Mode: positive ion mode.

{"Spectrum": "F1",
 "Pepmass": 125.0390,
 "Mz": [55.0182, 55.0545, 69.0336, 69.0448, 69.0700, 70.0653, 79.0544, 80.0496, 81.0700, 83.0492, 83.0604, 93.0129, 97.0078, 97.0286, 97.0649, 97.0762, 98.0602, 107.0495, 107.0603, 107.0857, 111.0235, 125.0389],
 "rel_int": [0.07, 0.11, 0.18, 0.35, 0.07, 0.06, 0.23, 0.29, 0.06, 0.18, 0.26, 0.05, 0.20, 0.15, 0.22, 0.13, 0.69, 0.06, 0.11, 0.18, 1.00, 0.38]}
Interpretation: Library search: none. No confident formula. Precursor loses C2H4 to 97.0078. It comes off at 241 s.

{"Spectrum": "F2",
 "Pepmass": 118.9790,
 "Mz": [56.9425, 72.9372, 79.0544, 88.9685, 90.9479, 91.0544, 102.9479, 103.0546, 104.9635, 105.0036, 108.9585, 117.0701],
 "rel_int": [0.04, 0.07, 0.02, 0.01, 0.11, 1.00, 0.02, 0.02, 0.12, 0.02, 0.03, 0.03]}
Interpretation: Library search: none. No confident formula. Precursor loses C2H4 to 90.9479. It comes off at 241 s.

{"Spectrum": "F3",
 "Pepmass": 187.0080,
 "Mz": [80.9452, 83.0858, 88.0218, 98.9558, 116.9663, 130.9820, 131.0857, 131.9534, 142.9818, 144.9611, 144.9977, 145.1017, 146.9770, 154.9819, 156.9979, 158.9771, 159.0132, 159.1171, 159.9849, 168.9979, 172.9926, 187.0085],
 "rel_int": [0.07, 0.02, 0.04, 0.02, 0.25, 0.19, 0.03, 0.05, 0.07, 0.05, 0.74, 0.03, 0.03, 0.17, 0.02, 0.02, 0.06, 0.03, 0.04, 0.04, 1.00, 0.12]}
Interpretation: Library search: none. No confident formula. Precursor loses CH4O to 154.9819, C2H2O to 144.9977. It comes off at 241 s.

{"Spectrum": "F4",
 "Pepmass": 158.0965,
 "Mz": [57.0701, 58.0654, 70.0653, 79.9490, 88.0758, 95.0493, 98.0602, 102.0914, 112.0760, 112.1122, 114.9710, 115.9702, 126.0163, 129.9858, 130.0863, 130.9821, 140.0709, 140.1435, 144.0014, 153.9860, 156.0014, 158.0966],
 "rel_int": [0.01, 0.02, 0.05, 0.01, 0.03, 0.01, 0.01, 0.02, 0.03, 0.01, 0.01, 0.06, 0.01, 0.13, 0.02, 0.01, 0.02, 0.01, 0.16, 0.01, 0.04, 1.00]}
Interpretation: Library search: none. No confident formula. It comes off at 243 s.

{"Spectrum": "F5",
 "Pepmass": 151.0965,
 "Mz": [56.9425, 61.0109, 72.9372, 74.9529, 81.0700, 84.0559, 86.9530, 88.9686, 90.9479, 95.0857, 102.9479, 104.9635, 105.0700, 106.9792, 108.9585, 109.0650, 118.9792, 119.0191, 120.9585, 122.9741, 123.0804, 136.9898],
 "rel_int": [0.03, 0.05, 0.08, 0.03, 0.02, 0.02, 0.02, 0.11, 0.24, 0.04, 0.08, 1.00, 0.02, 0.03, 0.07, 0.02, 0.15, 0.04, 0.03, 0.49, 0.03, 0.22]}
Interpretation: Ion C6H15O4+, likely [M+H]+ of C6H14O4; structure open. Some main peaks are unassigned, so the spectrum may be mixed. It comes off at 244 s.

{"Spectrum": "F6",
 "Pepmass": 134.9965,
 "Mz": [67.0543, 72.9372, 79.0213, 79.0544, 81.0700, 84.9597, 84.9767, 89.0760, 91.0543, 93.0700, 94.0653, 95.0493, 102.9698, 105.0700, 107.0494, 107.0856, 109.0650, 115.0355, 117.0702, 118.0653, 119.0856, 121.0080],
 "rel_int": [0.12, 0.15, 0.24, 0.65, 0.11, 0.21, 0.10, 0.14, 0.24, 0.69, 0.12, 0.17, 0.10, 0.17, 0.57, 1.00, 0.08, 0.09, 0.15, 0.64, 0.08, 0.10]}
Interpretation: Likely inorganic or metal-containing ion. A better scan would help confirm this. Estimated probability 0.78. It comes off at 245 s.

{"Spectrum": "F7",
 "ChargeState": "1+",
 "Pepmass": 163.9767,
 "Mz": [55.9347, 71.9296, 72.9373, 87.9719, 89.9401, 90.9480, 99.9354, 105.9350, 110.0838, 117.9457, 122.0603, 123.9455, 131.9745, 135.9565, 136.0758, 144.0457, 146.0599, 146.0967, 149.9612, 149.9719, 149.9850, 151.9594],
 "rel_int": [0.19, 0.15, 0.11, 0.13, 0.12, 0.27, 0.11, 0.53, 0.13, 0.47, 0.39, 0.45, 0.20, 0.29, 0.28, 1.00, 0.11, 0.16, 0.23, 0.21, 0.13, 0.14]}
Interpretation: Likely inorganic or metal-containing ion. Estimated probability 0.80. It comes off at 245 s.

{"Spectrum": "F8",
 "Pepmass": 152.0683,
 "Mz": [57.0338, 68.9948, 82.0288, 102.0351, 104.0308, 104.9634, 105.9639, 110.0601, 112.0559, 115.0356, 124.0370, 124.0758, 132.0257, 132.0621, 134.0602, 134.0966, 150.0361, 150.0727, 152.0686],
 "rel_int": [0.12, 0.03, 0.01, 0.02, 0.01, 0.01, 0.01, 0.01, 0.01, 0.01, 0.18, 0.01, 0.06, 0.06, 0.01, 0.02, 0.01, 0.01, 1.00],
 "annotation": ["C3H5O+ (C3H6NNaO lost)", "CH2NaO2+ (C5H9N lost)", "C4H4NO+ (C2H7NaO lost)", "", "", "", "", "", "", "", "C4H7NNaO2+ (C2H4 lost)", "", "", "", "", "", "", "", "C6H11NNaO2+ precursor"]}
Interpretation: Best ion formula, uncertain: C6H11NNaO2+. This ion alone may not settle the call. Estimated probability 0.88. It comes off at 245 s.

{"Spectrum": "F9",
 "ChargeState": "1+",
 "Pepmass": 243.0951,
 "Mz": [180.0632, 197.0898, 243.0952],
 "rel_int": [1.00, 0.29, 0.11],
 "annotation": ["C7H9F3NO+ (CH5NO2 lost)", "C7H12F3N2O+ (CH2O2 lost)", "C8H14F3N2O3+ precursor"]}
Interpretation: [M+H]+ of C8H13F3N2O3; best candidate, uncertain: N(6)-trifluoroacetyl-lysine, NC(CCCCNC(=O)C(F)(F)F)C(=O)O. Class: Carboxylic acids and derivatives. Estimated probability 0.64. It comes off at 245 s.
Ranked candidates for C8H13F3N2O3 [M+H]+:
- N(6)-trifluoroacetyl-lysine, NC(CCCCNC(=O)C(F)(F)F)C(=O)O (0.64)
- not listed (0.36)

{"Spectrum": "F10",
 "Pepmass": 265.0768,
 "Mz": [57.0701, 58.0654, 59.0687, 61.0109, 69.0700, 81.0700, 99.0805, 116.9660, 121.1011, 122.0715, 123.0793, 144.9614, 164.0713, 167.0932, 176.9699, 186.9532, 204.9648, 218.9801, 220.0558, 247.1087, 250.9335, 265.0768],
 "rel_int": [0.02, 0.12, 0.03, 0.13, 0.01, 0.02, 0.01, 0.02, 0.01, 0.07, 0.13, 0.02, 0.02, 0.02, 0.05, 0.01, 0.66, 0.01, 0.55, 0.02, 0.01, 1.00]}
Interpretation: Best ion formula, uncertain: C8H13F3N2NaO3+. This ion alone may not settle the call. It comes off at 246 s.

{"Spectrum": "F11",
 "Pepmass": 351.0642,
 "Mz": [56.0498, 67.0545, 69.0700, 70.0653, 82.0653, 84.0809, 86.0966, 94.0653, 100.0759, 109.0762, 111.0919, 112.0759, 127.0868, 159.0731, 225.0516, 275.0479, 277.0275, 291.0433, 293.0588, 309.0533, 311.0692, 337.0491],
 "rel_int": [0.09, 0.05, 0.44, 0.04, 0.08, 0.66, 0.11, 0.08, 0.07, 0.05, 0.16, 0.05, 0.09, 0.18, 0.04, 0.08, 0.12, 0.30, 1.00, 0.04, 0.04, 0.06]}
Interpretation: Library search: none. Formula candidates: C18H12ClN4O2+, score 0.37. Precursor loses C2H4O2 to 291.0433. Small ions: 127.0868 C6H11N2O+, 111.0919 C6H11N2+, 109.0762 C6H9N2+, 100.0759 C5H10NO+, 94.0653 C6H8N+, 86.0966 C5H12N+, 84.0809 C5H10N+, 82.0653 C5H8N+, 69.0700 C5H9+, 67.0545 C5H7+, 56.0498 C3H6N+. Often a marker: 84.0809 (lysine or pipecolate immonium); isomers are possible. It comes off at 247 s.

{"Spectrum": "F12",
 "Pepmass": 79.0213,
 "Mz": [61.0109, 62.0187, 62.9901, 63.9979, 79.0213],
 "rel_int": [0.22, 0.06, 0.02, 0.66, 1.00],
 "annotation": ["C2H5S+ (H2O lost)", "", "", "", "C2H7OS+ precursor"]}
Interpretation: [M+H]+ of C2H6OS: Dimethyl sulfoxide, C[S+](C)[O-]. Estimated probability 0.90. It comes off at 247 s.
Ranked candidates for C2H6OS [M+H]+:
- Dimethyl sulfoxide, C[S+](C)[O-] (0.90)
- not listed (0.10)

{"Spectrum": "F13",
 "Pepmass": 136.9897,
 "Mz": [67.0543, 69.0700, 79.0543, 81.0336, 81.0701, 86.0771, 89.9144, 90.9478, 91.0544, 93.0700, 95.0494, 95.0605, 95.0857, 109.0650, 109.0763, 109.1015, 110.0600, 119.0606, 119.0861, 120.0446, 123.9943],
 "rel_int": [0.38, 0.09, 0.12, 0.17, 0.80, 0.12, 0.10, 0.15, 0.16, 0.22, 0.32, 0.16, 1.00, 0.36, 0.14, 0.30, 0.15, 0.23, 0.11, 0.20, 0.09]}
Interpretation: Reads as iron adduct ion (FeC2H9O3+). A better scan would help confirm this. Estimated probability 0.95. It comes off at 248 s.

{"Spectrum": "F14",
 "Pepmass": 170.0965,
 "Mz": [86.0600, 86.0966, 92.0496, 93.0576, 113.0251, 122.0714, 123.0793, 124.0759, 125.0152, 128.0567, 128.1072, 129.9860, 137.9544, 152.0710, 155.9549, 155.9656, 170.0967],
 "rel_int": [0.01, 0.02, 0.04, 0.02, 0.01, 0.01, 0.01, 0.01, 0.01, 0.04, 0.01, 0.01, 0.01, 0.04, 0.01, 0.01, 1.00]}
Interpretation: The ion is C12H12N+. It comes off at 250 s.

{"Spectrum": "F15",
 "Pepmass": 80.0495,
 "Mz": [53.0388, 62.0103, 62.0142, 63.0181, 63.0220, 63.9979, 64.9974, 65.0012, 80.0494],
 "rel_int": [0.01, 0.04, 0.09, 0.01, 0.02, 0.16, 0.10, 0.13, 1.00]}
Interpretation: Best ion formula, uncertain: C5H6N+. It comes off at 250 s.

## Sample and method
MS platform: Q Exactive HF
Study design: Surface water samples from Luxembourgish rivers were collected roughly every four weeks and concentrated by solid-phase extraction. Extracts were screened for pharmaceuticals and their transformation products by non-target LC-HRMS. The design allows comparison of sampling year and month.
Run details: extract: solid-phase extraction (HLB disk), acetonitrile/water 10:90; setting: river, Luxembourg monitoring; method: LC-HRMS Q Exactive HF, positive mode; material: river surface water
Title: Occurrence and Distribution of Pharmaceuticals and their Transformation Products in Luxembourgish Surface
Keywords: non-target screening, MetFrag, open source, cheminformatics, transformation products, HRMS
